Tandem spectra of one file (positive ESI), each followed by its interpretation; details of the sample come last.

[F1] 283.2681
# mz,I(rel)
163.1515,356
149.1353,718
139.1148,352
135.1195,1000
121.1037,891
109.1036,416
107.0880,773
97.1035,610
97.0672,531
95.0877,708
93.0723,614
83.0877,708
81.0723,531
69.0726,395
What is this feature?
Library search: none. Formula: undetermined. Eluted at 7.2 min.

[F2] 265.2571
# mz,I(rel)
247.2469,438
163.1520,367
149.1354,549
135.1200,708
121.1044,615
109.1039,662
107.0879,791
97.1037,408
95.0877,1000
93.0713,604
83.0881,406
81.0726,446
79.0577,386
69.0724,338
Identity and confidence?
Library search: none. Formula: undetermined. Neutral losses: H2O to 247.2469. Eluted at 7.2 min.

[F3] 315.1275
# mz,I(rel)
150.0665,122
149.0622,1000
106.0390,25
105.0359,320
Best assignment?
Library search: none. Candidate ion formulas, none certain: C16H19N4OS+, score 0.42. Eluted at 7.3 min.

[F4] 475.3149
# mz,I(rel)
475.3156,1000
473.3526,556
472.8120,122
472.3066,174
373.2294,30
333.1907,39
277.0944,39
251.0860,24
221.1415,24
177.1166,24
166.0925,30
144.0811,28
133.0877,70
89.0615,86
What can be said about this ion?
Ion formula probably C27H43N2O5+. The call may need more than this one scan. Eluted at 7.4 min.

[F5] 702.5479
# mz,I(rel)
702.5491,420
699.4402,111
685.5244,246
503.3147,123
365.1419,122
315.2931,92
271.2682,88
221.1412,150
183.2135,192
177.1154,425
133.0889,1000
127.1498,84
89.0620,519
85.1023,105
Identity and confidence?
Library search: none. Formula: undetermined. Neutral losses: NH3 to 685.5244. Low-mass fragments fit 127.1498 C9H19+, 85.1023 C6H13+. Eluted at 7.4 min.

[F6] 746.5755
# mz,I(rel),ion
746.5753,629,C41H81NO8P+ (precursor)
744.4643,124,
743.4633,189,
729.5477,260,C41H78O8P+ (loss of NH3)
315.2935,153,
271.2671,132,
265.1708,120,
221.1412,156,
183.2143,219,
177.1151,623,
133.0880,1000,
117.0936,129,
89.0625,490,
85.1039,139,
Identity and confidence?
Ion formula probably C41H81NO8P+. The call may need more than this one scan. (p = 0.62). Eluted at 7.4 min.

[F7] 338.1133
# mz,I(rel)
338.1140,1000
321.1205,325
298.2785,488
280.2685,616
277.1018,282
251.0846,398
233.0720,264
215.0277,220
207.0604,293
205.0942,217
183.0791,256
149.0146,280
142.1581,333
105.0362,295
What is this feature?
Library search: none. Formula: undetermined. Eluted at 7.5 min.

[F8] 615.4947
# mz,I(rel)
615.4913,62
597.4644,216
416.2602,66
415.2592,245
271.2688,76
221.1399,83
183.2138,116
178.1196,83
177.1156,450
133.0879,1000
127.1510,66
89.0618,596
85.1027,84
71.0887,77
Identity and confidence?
Ion formula probably C37H68NaO5+. The call may need more than this one scan. Much of the strong signal is not assigned to this ion. Eluted at 7.6 min.

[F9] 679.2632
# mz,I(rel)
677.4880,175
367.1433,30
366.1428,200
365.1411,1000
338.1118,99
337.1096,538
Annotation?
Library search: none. Candidate ion formulas, none certain: C33H43O15+, score 0.13. Eluted at 7.7 min.

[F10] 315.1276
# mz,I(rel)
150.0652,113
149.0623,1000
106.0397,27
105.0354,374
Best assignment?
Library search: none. Candidate ion formulas, none certain: C16H19N4OS+, score 0.45. Eluted at 7.7 min.

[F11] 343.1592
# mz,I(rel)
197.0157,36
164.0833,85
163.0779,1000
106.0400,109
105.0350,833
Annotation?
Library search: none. Candidate ion formulas, none certain: C18H23N4OS+, score 0.30. Eluted at 7.9 min.

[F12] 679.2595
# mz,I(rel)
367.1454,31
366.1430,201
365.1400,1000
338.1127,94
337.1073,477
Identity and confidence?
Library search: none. Candidate ion formulas, none certain: C33H43O15+, score 0.50. Eluted at 8.2 min.

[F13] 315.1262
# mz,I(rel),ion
150.0645,110,
149.0615,1000,C9H9O2+
105.0349,335,C7H5O+
What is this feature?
[M+H]+ of C18H18O5; probably Diethylene glycol dibenzoate, O=C(OCCOCCOC(=O)c1ccccc1)c1ccccc1 or a near isomer. (p = 0.89). Eluted at 8.4 min.
Possible structures for C18H18O5 [M+H]+ (probability): 0.45 Diethylene glycol dibenzoate, O=C(OCCOCCOC(=O)c1ccccc1)c1ccccc1 | 0.55 not listed

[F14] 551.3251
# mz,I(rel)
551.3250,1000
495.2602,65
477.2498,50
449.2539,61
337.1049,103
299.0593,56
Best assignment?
Ion formula probably C33H44FN2O4+. This scan alone may not settle the call. Eluted at 8.5 min.

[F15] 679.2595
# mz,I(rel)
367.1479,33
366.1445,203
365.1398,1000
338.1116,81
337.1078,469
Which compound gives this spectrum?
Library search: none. Candidate ion formulas, none certain: C33H43O15+, score 0.49. Eluted at 8.7 min.

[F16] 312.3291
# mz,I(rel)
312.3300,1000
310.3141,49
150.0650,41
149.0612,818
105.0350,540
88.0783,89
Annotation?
The ion is C20H42NO+. This scan alone may not settle the call. Much of the strong signal is not assigned to this ion. Eluted at 8.9 min.

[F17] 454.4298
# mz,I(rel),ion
437.4247,68,
436.4191,222,C28H54NO2+ (loss of H2O)
408.4261,225,
271.3222,187,
270.3173,1000,C18H40N+
268.3031,225,C18H38N+
264.2704,74,C18H34N+
185.1370,90,
184.1348,760,C10H18NO2+
167.1245,71,
166.1242,258,C10H16NO+
149.0618,115,
138.1293,569,C9H16N+
121.1030,117,C9H13+
Identity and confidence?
Tentatively 10-(octadecylamino)-10-oxodecanoic acid, CCCCCCCCCCCCCCCCCCNC(=O)CCCCCCCCC(=O)O or a related isomer (C28H55NO3, [M+H]+). Class: Fatty Acyls. (p = 0.68). Eluted at 9.2 min.
Possible structures for C28H55NO3 [M+H]+ (probability): 0.68 10-(octadecylamino)-10-oxodecanoic acid, CCCCCCCCCCCCCCCCCCNC(=O)CCCCCCCCC(=O)O | 0.32 not listed

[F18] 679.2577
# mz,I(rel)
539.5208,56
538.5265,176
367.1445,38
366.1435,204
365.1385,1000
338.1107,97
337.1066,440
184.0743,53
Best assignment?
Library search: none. Candidate ion formulas, none certain: C31H44NaO15+, score 0.14. Eluted at 9.3 min.

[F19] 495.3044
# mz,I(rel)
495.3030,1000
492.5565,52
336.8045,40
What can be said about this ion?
The ion is C29H45NaO3P+. Another ion of the same compound would help confirm this. Eluted at 9.3 min.

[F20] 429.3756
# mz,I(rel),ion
429.3765,1000,C29H49O2+ (precursor)
412.3743,65,
411.3668,153,C29H47O+ (loss of H2O)
393.3527,98,C29H45+ (loss of 2 H2O)
175.1128,140,C12H15O+
159.1176,70,C12H15+
149.1366,42,
149.0988,39,
147.1170,53,C11H15+
135.1171,53,C10H15+
133.1022,48,C10H13+
107.0873,40,C8H11+
95.0872,94,C7H11+
81.0709,55,C6H9+
What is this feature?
Tentatively CCC(CCC(C)C1CCC2C3C(=O)C=C4CC(O)CCC4(C)C3CCC12C)C(C)C or a related isomer (C29H48O2, [M+H]+). Class: Steroids and steroid derivatives. (p = 0.50). Eluted at 9.4 min.
Possible structures for C29H48O2 [M+H]+ (probability): 0.24 CCC(CCC(C)C1CCC2C3C(=O)C=C4CC(O)CCC4(C)C3CCC12C)C(C)C | 0.10 6alpha-hydroxystigmast-4-en-3-one, CCC(CCC(C)C1CCC2C3CC(O)C4=CC(=O)CCC4(C)C3CCC12C)C(C)C | 0.05 CCC(CCC(C)C1CCC2C3C(C=O)=C4CC(O)CCC4(C)C3CCC12C)C(C)C | 0.61 not listed

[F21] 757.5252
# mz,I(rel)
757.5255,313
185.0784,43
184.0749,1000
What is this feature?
Ion formula probably C42H75N2NaO6P+. Another ion of the same compound would help confirm this. (p = 0.88). Eluted at 9.5 min.

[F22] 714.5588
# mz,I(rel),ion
679.4610,195,
563.3801,190,
516.4822,208,C34H62NO2+
505.3340,223,C26H49O9+
467.3114,187,
447.2947,242,C23H43O8+
438.2876,221,
389.2524,285,
263.2571,296,
262.2550,1000,C18H32N+
233.1767,197,C12H25O4+
175.1346,308,C9H19O3+
117.0922,364,C6H13O2+
108.0859,311,
What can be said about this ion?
Tentatively the lipid HexCer 34:2;O3 (C40H75NO9, [M+H]+). This scan alone may not settle the call. (p = 0.83). Eluted at 9.5 min.

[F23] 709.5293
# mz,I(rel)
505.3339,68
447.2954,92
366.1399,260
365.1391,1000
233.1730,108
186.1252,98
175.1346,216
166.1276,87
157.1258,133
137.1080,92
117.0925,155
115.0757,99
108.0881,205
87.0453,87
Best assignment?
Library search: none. Formula: undetermined. Low-mass fragments fit 137.1080 C8H13N2+, 87.0453 C4H7O2+. Eluted at 9.6 min.

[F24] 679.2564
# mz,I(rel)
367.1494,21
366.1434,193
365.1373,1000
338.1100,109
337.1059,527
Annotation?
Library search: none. Candidate ion formulas, none certain: C31H44NaO15+, score 0.14. Eluted at 9.8 min.

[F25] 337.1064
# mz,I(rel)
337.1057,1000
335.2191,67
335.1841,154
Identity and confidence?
Ion formula probably C18H18NaO5+. This scan alone may not settle the call. Eluted at 10.2 min.

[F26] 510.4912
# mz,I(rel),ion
492.4799,31,
282.2809,42,C18H36NO+
265.2725,54,
264.2706,296,C18H34N+
256.2627,23,
255.2529,27,
254.2501,137,C16H32NO+
252.2708,37,
237.2415,164,
236.2388,1000,C16H30N+
224.2397,126,C15H30N+
Identity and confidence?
Tentatively the lipid Cer 32:1;O2 (C32H63NO3, [M+H]+). (p = 0.61). Eluted at 10.3 min.

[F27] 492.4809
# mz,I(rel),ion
426.8004,77,
381.7991,102,
354.8160,46,
336.8019,131,
318.7906,66,
309.8162,54,
308.8087,50,
282.2840,68,
265.2736,54,
264.2698,318,C18H34N+
254.2478,137,C16H32NO+
237.2417,195,
236.2387,1000,C16H30N+
224.2372,152,C15H30N+
Best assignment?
Ion formula probably C32H62NO2+. Another ion of the same compound would help confirm this. (p = 0.61). Eluted at 10.3 min.

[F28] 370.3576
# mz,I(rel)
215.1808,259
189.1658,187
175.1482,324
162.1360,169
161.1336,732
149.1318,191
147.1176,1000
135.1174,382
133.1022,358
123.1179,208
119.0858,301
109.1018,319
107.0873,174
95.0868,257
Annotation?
Ion formula probably C27H45+. The selected precursor is its M+1 isotope peak. (p = 0.53). Eluted at 10.5 min.

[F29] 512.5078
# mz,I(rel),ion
512.5052,60,C32H66NO3+ (precursor)
495.5020,116,
494.4959,574,C32H64NO2+ (loss of H2O)
476.4828,75,C32H62NO+ (loss of 2 H2O)
426.8011,82,
381.7955,64,
336.8037,67,
284.2935,61,C18H38NO+
283.2654,57,C18H35O2+
274.2755,98,C16H36NO2+
257.2671,113,
256.2651,1000,C16H34NO+
239.2595,133,
238.2556,334,C16H32N+
Which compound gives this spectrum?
C32H66NO3+; most likely C32H65NO3 as [M+H]+. No structure assigned. Class: Sphingolipids. (p = 0.98). Eluted at 10.5 min.

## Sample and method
Sample origin: Homo sapiens
Mass spectrometer: maXis
Preparation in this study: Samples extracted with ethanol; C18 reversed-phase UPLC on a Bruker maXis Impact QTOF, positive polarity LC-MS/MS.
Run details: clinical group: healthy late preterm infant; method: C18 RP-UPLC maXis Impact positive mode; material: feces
